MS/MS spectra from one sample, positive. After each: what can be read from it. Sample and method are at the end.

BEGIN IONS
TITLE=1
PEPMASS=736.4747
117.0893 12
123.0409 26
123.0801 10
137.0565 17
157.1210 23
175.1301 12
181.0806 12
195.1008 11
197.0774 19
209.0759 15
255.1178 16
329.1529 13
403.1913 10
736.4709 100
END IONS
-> By mass alone: 123.0801 C8H11O+. Retention time: 620 s.

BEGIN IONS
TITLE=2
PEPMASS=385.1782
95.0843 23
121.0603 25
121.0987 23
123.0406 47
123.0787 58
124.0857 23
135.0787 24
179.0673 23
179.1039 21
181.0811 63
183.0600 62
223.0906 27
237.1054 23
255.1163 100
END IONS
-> Unknown. Retention time: 629 s.

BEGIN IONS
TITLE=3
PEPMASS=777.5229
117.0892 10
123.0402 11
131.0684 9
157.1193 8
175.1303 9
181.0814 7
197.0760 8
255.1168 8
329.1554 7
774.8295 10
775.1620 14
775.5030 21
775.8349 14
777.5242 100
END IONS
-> No confident match or formula. Retention time: 632 s.

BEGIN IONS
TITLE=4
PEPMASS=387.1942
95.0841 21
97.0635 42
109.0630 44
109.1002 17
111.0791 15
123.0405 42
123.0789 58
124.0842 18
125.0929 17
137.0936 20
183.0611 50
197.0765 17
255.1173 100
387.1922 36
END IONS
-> No annotation. Retention time: 639 s.

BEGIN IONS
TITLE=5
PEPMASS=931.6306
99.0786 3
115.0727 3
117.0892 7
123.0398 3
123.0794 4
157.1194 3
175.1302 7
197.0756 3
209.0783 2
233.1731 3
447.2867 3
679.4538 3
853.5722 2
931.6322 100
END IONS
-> Not annotated. Retention time: 643 s.

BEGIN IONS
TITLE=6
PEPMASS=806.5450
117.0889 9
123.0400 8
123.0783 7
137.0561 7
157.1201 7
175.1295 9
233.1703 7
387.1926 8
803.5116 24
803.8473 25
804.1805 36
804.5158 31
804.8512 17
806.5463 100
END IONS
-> Unknown. Retention time: 643 s.

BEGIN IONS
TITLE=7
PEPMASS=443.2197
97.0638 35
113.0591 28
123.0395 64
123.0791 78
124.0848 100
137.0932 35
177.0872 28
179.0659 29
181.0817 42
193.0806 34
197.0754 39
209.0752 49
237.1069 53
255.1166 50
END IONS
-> Unassigned. Retention time: 648 s.

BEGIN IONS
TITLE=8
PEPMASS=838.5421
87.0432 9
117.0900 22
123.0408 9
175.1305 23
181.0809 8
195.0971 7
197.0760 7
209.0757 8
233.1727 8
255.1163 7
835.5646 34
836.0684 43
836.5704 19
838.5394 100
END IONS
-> No annotation. Retention time: 648 s.

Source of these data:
Species: Homo sapiens
Mass spectrometer: maXis
Study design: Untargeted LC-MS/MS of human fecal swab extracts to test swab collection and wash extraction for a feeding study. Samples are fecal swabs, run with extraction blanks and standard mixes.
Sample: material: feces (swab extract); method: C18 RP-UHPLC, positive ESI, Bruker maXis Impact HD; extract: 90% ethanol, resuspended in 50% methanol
Project: feeding study
MassIVE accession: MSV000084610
